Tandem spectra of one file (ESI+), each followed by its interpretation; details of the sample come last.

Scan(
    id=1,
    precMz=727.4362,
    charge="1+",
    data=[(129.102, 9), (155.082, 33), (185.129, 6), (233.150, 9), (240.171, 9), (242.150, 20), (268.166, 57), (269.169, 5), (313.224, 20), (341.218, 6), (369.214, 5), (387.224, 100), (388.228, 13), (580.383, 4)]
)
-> Fragments with one fitting formula: 155.082 C7H11N2O2+, 129.102 C6H13N2O+. No confident formula. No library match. tR 3.0 min.

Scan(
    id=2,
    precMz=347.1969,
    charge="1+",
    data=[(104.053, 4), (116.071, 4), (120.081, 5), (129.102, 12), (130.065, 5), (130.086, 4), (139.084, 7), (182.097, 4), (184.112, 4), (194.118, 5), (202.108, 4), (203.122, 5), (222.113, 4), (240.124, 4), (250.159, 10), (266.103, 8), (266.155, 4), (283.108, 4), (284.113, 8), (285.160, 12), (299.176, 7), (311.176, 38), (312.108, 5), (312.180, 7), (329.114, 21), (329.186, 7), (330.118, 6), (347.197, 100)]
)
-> Ion formula probably C19H27N2O4+. (p = 0.65). tR 2.9 min.
Annotated peaks: 116.071 C5H10NO2+; 129.102 C6H13N2O+; 130.065 C9H8N+; 130.086 C6H12NO2+; 182.097 C13H12N+; 184.112 C13H14N+; 194.118 C11H16NO2+; 202.108 C9H16NO4+; 222.113 C12H16NO3+; 240.124 C12H18NO4+; 250.159 C18H20N+ (loss of CH7NO4); 266.155 C18H20NO+ (loss of CH7NO3); 285.160 C17H21N2O2+ (loss of C2H6O2); 299.176 C18H23N2O2+ (loss of CH4O2); 311.176 C19H23N2O2+ (loss of 2 H2O); 329.186 C19H25N2O3+ (loss of H2O); 347.197 C19H27N2O4+ precursor

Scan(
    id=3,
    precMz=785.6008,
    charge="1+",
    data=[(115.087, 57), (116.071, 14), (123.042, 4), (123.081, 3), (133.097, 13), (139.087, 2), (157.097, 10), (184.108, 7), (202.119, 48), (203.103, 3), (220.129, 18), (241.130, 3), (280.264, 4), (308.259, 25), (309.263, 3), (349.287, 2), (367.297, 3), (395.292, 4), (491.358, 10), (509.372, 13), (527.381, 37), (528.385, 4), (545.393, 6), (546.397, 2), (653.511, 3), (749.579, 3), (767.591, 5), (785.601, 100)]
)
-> Fragments with one fitting formula: 157.097 C7H13N2O2+, 133.097 C5H13N2O2+, 123.081 C8H11O+, 116.071 C5H10NO2+, 115.087 C5H11N2O+. No confident formula. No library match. tR 8.3 min.

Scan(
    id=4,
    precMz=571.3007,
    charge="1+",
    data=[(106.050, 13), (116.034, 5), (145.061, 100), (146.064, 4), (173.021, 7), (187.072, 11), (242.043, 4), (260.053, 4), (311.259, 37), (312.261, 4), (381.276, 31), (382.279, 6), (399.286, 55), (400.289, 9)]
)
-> Ion formula probably C24H48N2O11P+. (p = 0.66). tR 6.7 min.
Annotated peaks: 106.050 C3H8NO3+; 116.034 C4H6NO3+; 145.061 C5H9N2O3+; 173.021 C3H10O6P+; 187.072 C7H11N2O4+; 242.043 C6H13NO7P+; 311.259 C19H35O3+

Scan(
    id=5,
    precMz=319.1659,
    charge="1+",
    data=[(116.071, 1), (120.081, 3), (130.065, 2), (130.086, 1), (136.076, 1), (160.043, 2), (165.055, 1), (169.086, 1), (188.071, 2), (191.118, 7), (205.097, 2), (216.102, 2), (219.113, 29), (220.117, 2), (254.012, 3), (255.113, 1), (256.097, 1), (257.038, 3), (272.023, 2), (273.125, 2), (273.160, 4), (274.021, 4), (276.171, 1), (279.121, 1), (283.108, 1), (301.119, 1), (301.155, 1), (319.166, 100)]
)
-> Ion formula probably C17H23N2O4+. (p = 0.63). tR 3.1 min.
Annotated peaks: 130.065 C9H8N+; 188.071 C11H10NO2+; 191.118 C11H15N2O+; 205.097 C11H13N2O2+; 216.102 C13H14NO2+; 219.113 C12H15N2O2+; 255.113 C15H15N2O2+ (loss of C2H8O2); 256.097 C15H14NO3+ (loss of C2H9NO); 273.160 C16H21N2O2+ (loss of CH2O2); 319.166 C17H23N2O4+ precursor

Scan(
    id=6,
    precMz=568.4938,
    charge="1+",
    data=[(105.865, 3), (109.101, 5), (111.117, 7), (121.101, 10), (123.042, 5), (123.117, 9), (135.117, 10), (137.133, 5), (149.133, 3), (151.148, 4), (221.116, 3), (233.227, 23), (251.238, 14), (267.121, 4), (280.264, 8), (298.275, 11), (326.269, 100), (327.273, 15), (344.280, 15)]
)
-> [M+H]+ of C34H65NO5; a weak lead is CC(C)CCCCCCCCCCCC(=O)OC(CCCCCCCCCCCC(C)C)CC(=O)NCC(=O)O or something close to it. (p = 0.52). tR 10.1 min.
Candidates for C34H65NO5 [M+H]+, with the chance of each: CC(C)CCCCCCCCCCCC(=O)OC(CCCCCCCCCCCC(C)C)CC(=O)NCC(=O)O 41%; other 59%
Annotated peaks: 109.101 C8H13+; 111.117 C8H15+; 121.101 C9H13+; 123.117 C9H15+; 135.117 C10H15+; 137.133 C10H17+; 233.227 C17H29+; 251.238 C17H31O+; 280.264 C18H34NO+; 298.275 C18H36NO2+; 326.269 C19H36NO3+; 344.280 C19H38NO4+

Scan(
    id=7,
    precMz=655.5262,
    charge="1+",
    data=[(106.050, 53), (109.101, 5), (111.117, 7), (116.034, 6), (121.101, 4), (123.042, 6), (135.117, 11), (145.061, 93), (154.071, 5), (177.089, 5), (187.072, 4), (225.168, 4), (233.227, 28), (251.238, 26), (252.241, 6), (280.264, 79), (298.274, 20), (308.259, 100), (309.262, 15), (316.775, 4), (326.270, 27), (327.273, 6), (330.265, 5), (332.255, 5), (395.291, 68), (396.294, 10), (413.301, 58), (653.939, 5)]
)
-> Likely formula C37H70N2O7 ([M+H]+, ion C37H71N2O7+). (p = 0.98). tR 9.7 min.
Candidates for C37H70N2O7 [M+H]+, with the chance of each: CC(C)CCCCCCCCCCCC(=O)OC(CCCCCCCCCCCC(C)C)CC(=O)NCC(=O)NC(CO)C(=O)O 30%; NAGlySer 15:0/17:0, CCCCCCCCCCCCCCC(=O)OC(CCCCCCCC)CCCCCCCC(=O)NCC(=O)NC(CO)C(=O)O 13%; other 57%
Annotated peaks: 106.050 C3H8NO3+; 109.101 C8H13+; 111.117 C8H15+; 116.034 C4H6NO3+; 121.101 C9H13+; 135.117 C10H15+; 145.061 C5H9N2O3+; 154.071 C4H12NO5+; 187.072 C7H11N2O4+; 233.227 C17H29+; 251.238 C17H31O+; 280.264 C18H34NO+; 298.274 C18H36NO2+; 308.259 C19H34NO2+; 326.270 C19H36NO3+; 330.265 C18H36NO4+; 395.291 C22H39N2O4+; 413.301 C22H41N2O5+

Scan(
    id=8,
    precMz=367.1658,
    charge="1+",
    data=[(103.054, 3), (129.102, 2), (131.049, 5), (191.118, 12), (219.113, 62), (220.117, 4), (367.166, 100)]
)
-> Likely formula C21H22N2O4 ([M+H]+, ion C21H23N2O4+). (p = 0.73). tR 3.7 min.
Annotated peaks: 103.054 C8H7+; 131.049 C9H7O+; 191.118 C11H15N2O+; 219.113 C12H15N2O2+; 367.166 C21H23N2O4+ precursor

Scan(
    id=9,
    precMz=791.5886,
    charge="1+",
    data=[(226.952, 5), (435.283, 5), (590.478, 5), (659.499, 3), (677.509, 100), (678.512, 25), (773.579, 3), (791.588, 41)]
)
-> Likely formula C42H80N4O8 ([M+Na]+, ion C42H80N4NaO8+). Another ion of the same compound would help confirm this. (p = 0.86). tR 10.8 min.

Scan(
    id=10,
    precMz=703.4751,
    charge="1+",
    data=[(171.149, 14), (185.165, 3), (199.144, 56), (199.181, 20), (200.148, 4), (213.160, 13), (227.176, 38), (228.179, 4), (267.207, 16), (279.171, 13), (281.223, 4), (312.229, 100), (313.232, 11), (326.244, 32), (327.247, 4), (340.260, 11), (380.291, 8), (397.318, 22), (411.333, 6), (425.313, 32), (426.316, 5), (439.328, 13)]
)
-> Likely formula C37H62N6O7 ([M+H]+, ion C37H63N6O7+). (p = 0.72). tR 4.8 min.
Candidates for C37H62N6O7 [M+H]+, with the chance of each: CCC(C)C(NC(=O)C(N)C(C)C)C(=O)NC(CC(C)C)C(=O)NC(C(=O)NC(CC(C)C)C(=O)NC(Cc1ccccc1)C(=O)O)C(C)C 38%; CCC(C)C(N)C(=O)NC(C(=O)NC(C(=O)NC(C(=O)NC(Cc1ccccc1)C(=O)NC(C(=O)O)C(C)C)C(C)C)C(C)CC)C(C)CC 14%; other 48%
Annotated peaks: 171.149 C9H19N2O+; 199.144 C10H19N2O2+; 199.181 C11H23N2O+; 213.160 C11H21N2O2+; 227.176 C12H23N2O2+; 267.207 C15H27N2O2+; 279.171 C15H23N2O3+; 312.229 C16H30N3O3+; 326.244 C17H32N3O3+; 340.260 C18H34N3O3+; 380.291 C21H38N3O3+; 397.318 C21H41N4O3+; 411.333 C22H43N4O3+; 425.313 C22H41N4O4+; 439.328 C23H43N4O4+

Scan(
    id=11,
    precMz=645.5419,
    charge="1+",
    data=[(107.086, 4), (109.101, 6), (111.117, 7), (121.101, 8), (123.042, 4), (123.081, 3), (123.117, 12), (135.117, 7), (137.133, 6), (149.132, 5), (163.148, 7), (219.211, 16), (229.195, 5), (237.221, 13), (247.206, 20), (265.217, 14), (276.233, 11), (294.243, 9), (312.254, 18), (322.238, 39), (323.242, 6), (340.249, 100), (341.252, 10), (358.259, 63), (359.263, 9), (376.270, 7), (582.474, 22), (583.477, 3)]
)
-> Formula candidates: C36H73N2O7+ (score 0.51, explains 92%). Top candidate: [M+NH4]+ of C36H69NO7. Assuming C36H73N2O7+: fragments: 582.474 C34H64NO6+, 376.270 C19H38NO6+, 358.259 C19H36NO5+, 340.249 C19H34NO4+, 322.238 C19H32NO3+, 312.254 C18H34NO3+, 294.243 C18H32NO2+, 276.233 C18H30NO+, 265.217 C17H29O2+, 247.206 C17H27O+, 237.221 C16H29O+, 229.195 C17H25+, 219.211 C16H27+, 163.148 C12H19+, 149.132 C11H17+, 137.133 C10H17+, 135.117 C10H15+, 123.117 C9H15+, 121.101 C9H13+, 111.117 C8H15+, 109.101 C8H13+, 107.086 C8H11+. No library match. tR 9.2 min.

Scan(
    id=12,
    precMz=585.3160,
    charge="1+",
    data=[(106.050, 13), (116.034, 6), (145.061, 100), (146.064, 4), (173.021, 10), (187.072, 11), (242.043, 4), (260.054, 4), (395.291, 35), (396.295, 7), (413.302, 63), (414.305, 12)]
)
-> Likely formula C25H49N2O11P ([M+H]+, ion C25H50N2O11P+). (p = 0.73). tR 7.1 min.
Candidates for C25H49N2O11P [M+H]+, with the chance of each: CC(C)CCCCCCCCCCCC(O)CC(=O)NCC(=O)NC(COP(=O)(O)OCC(O)CO)C(=O)O (in silico) 15%; other 85%
Annotated peaks: 106.050 C3H8NO3+; 116.034 C4H6NO3+; 145.061 C5H9N2O3+; 173.021 C3H10O6P+; 187.072 C7H11N2O4+; 242.043 C6H13NO7P+

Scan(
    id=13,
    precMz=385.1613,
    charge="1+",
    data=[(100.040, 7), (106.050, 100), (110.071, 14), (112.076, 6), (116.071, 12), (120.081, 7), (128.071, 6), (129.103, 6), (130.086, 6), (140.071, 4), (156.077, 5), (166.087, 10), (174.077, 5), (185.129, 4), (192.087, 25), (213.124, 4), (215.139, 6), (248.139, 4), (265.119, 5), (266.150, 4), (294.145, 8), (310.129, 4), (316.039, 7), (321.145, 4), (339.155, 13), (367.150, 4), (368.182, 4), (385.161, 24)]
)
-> Ion formula probably C17H25N2O8+. (p = 0.58). tR 1.8 min.
Annotated peaks: 100.040 C4H6NO2+; 106.050 C3H8NO3+; 112.076 C6H10NO+; 116.071 C5H10NO2+; 128.071 C6H10NO2+; 129.103 C6H13N2O+; 130.086 C6H12NO2+; 166.087 C9H12NO2+; 174.077 C7H12NO4+; 185.129 C9H17N2O2+; 192.087 C7H14NO5+; 215.139 C10H19N2O3+; 265.119 C13H17N2O4+; 310.129 C15H20NO6+ (loss of C2H5NO2); 339.155 C16H23N2O6+ (loss of CH2O2); 367.150 C17H23N2O7+ (loss of H2O); 385.161 C17H25N2O8+ precursor

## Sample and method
Source: Chitinophaga sp. YR573
Instrument: Q Exactive
Extract: methanol-water (1:1)
Method: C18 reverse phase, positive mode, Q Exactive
Medium: R2A
Strain: Chitinophaga sp. YR573
Material: culture supernatant
Study: Populus trees 153 microbial isolates
Repository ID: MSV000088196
